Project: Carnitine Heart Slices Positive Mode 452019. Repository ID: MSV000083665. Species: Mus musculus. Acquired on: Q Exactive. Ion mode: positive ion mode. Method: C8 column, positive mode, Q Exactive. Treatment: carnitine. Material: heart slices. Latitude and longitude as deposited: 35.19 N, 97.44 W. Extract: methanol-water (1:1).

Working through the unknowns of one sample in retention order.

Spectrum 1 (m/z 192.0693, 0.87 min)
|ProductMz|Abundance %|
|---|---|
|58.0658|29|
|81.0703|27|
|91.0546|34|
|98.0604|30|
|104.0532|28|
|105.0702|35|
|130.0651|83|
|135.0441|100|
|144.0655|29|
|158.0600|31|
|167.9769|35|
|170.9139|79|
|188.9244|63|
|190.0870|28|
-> Precursor loses CH4S to 144.0655. Ion formula probably C7H14NO3S+. This spectrum alone may not be enough to confirm it. Much of the strong signal is not assigned to this ion.

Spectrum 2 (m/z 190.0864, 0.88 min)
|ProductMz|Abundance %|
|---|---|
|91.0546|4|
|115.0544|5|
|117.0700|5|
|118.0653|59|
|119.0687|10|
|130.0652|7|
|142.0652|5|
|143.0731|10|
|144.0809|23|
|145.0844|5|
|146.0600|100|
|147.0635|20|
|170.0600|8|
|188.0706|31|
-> Precursor loses CH2O2 to 144.0809. Fragments: 146.0600 C9H8NO+, 144.0809 C10H10N+, 118.0653 C8H8N+. C11H12NO2+; most likely C11H11NO2 as [M+H]+. No structure assigned.
Chance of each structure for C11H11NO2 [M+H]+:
- 0.08 Indole-3-propionic acid, O=C(O)CCc1c[nH]c2ccccc12
- 0.07 2-hydroxy-3-(1H-indol-3-yl)propanal, O=CC(O)Cc1c[nH]c2ccccc12
- 0.03 1-(1H-indol-3-yl)ethyl formate, CC(OC=O)c1c[nH]c2ccccc12
- 0.82 not listed

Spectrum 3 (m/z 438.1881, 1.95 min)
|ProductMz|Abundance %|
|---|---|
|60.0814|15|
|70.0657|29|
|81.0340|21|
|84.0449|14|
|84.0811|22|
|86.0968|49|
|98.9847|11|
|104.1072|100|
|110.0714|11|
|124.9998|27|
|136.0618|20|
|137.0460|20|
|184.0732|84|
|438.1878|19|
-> Fragments with one fitting formula: 137.0460 C5H5N4O+, 104.1072 C5H14NO+, 86.0968 C5H12N+, 84.0811 C5H10N+, 84.0449 C4H6NO+, 81.0340 C5H5O+, 70.0657 C4H8N+, 60.0814 C3H10N+. Possible markers: 104.1072 (choline), 84.0811 (lysine or pipecolate immonium), 70.0657 (proline immonium).

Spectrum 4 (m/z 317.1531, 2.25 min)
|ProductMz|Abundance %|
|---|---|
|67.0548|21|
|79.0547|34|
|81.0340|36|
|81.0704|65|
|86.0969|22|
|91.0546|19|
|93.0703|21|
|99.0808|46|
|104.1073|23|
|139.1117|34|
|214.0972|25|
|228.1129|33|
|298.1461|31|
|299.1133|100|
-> Ion formula probably C14H25N2O4S+. Another ion of the same compound would help confirm this.

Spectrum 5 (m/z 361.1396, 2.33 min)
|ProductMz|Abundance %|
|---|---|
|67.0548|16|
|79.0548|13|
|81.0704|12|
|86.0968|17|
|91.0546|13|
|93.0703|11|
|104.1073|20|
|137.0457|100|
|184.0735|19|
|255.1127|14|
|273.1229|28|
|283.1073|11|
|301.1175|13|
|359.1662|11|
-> Fragments with one fitting formula: 104.1073 C5H14NO+, 93.0703 C7H9+, 91.0546 C7H7+, 86.0968 C5H12N+, 81.0704 C6H9+, 79.0548 C6H7+, 67.0548 C5H7+. Possible markers: 104.1073 (choline).

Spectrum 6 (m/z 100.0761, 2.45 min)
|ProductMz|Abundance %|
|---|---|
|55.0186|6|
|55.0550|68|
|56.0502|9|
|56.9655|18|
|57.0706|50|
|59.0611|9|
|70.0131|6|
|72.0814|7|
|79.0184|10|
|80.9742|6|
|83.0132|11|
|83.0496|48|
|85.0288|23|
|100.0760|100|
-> Precursor loses NH3 to 83.0496, HNCO to 57.0706, CH3NO to 55.0550. Fragment formulas: 57.0706 C4H9+, 55.0550 C4H7+. C5H10NO+; most likely C5H9NO as [M+H]+. No structure assigned.
Chance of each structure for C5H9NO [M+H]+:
- 0.17 2-methylbut-2-enamide, CC=C(C)C(N)=O
- 0.83 not listed

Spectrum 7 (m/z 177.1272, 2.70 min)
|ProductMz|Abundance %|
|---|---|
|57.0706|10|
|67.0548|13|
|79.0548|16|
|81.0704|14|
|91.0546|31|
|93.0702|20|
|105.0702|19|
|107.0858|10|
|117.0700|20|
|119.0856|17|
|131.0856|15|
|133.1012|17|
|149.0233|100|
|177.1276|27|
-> Precursor loses C2H6O to 131.0856. Composition C12H17O+; not identified further. Another ion of the same compound would help confirm this.

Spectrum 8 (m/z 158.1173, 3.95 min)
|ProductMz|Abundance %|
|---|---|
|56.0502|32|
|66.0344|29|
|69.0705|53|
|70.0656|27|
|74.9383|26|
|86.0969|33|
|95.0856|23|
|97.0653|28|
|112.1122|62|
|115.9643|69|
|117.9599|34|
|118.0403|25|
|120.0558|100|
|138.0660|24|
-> Precursor loses CH2O2 to 112.1122. Fragments: 112.1122 C7H14N+, 86.0969 C5H12N+, 69.0705 C5H9+. Composition C8H16NO2+; not identified further.

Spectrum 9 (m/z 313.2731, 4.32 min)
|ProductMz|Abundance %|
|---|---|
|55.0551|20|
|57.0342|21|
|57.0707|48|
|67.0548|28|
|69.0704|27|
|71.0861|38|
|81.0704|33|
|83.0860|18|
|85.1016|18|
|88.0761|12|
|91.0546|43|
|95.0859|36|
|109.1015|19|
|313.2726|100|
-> Fragments with one fitting formula: 95.0859 C7H11+, 91.0546 C7H7+, 81.0704 C6H9+, 71.0861 C5H11+, 69.0704 C5H9+, 67.0548 C5H7+, 57.0707 C4H9+, 57.0342 C3H5O+. Possible markers: 91.0546 (benzyl or tropylium).

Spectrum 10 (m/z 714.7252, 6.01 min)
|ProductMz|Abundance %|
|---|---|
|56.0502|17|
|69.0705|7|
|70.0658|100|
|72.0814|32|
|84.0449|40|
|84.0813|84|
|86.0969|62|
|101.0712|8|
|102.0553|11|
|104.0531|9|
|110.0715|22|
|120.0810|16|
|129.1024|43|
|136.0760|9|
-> Fragments with one fitting formula: 129.1024 C6H13N2O+, 110.0715 C5H8N3+, 86.0969 C5H12N+, 84.0813 C5H10N+, 84.0449 C4H6NO+, 72.0814 C4H10N+, 70.0658 C4H8N+, 56.0502 C3H6N+. Possible markers: 110.0715 (histidine immonium), 84.0813 (lysine or pipecolate immonium), 84.0449 (glutamate or glutamine fragment).

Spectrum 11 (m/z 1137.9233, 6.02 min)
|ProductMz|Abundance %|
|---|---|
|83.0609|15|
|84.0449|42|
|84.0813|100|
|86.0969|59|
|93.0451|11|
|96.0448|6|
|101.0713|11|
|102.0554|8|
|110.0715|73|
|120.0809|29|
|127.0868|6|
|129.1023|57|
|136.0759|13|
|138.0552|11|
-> Fragments with one fitting formula: 136.0759 C8H10NO+, 120.0809 C8H10N+, 110.0715 C5H8N3+, 101.0713 C4H9N2O+, 86.0969 C5H12N+, 84.0813 C5H10N+, 84.0449 C4H6NO+, 83.0609 C4H7N2+. Possible markers: 120.0809 (phenylalanine immonium), 110.0715 (histidine immonium), 84.0813 (lysine or pipecolate immonium).

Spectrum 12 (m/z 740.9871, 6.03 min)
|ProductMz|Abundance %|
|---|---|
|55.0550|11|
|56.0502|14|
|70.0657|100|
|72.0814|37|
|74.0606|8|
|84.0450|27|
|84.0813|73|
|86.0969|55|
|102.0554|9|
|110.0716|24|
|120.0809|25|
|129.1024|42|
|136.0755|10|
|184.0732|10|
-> Fragments with one fitting formula: 129.1024 C6H13N2O+, 120.0809 C8H10N+, 110.0716 C5H8N3+, 86.0969 C5H12N+, 84.0813 C5H10N+, 84.0450 C4H6NO+, 72.0814 C4H10N+, 70.0657 C4H8N+. Possible markers: 120.0809 (phenylalanine immonium), 110.0716 (histidine immonium), 84.0813 (lysine or pipecolate immonium).

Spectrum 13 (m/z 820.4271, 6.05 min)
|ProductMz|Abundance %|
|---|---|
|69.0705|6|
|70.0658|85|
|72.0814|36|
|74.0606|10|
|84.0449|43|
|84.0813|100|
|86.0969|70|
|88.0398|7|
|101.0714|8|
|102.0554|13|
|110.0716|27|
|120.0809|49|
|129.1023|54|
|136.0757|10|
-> Fragments with one fitting formula: 129.1023 C6H13N2O+, 120.0809 C8H10N+, 110.0716 C5H8N3+, 86.0969 C5H12N+, 84.0813 C5H10N+, 84.0449 C4H6NO+, 72.0814 C4H10N+, 70.0658 C4H8N+. Possible markers: 120.0809 (phenylalanine immonium), 110.0716 (histidine immonium), 84.0813 (lysine or pipecolate immonium).

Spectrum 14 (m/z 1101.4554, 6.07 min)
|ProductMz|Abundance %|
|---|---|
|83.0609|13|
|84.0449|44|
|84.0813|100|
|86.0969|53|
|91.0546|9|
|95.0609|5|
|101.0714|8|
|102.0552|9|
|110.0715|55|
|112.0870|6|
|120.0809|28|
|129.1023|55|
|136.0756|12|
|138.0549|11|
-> Fragments with one fitting formula: 120.0809 C8H10N+, 110.0715 C5H8N3+, 102.0552 C4H8NO2+, 91.0546 C7H7+, 86.0969 C5H12N+, 84.0813 C5H10N+, 84.0449 C4H6NO+, 83.0609 C4H7N2+. Possible markers: 120.0809 (phenylalanine immonium), 110.0715 (histidine immonium), 84.0813 (lysine or pipecolate immonium).

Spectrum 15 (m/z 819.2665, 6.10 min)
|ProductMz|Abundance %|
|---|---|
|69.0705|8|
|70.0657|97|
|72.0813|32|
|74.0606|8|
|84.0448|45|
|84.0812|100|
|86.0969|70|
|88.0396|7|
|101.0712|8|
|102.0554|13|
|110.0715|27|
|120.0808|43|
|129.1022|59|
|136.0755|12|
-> Fragments with one fitting formula: 120.0808 C8H10N+, 110.0715 C5H8N3+, 102.0554 C4H8NO2+, 86.0969 C5H12N+, 84.0812 C5H10N+, 84.0448 C4H6NO+, 72.0813 C4H10N+, 70.0657 C4H8N+. Possible markers: 120.0808 (phenylalanine immonium), 110.0715 (histidine immonium), 84.0812 (lysine or pipecolate immonium).

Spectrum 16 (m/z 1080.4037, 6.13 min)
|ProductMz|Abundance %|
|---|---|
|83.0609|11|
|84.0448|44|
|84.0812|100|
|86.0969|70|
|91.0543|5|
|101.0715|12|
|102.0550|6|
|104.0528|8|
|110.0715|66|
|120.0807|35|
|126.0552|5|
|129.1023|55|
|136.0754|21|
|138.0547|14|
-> Fragments with one fitting formula: 120.0807 C8H10N+, 110.0715 C5H8N3+, 102.0550 C4H8NO2+, 101.0715 C4H9N2O+, 86.0969 C5H12N+, 84.0812 C5H10N+, 84.0448 C4H6NO+, 83.0609 C4H7N2+. Possible markers: 120.0807 (phenylalanine immonium), 110.0715 (histidine immonium), 86.0969 (leucine or isoleucine immonium).

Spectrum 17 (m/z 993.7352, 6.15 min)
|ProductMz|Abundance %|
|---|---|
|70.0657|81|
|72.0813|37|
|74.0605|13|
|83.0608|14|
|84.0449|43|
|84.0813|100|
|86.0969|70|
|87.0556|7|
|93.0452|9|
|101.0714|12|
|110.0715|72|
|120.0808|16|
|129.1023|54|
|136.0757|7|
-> Fragments with one fitting formula: 120.0808 C8H10N+, 110.0715 C5H8N3+, 86.0969 C5H12N+, 84.0813 C5H10N+, 84.0449 C4H6NO+, 83.0608 C4H7N2+, 72.0813 C4H10N+, 70.0657 C4H8N+. Possible markers: 120.0808 (phenylalanine immonium), 110.0715 (histidine immonium), 86.0969 (leucine or isoleucine immonium).

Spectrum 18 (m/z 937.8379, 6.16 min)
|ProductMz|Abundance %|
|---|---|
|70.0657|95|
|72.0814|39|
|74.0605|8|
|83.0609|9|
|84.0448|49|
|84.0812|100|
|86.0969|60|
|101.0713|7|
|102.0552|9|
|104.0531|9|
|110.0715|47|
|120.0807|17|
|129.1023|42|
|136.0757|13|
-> Fragments with one fitting formula: 120.0807 C8H10N+, 110.0715 C5H8N3+, 102.0552 C4H8NO2+, 86.0969 C5H12N+, 84.0812 C5H10N+, 84.0448 C4H6NO+, 72.0814 C4H10N+, 70.0657 C4H8N+. Possible markers: 120.0807 (phenylalanine immonium), 110.0715 (histidine immonium), 86.0969 (leucine or isoleucine immonium).
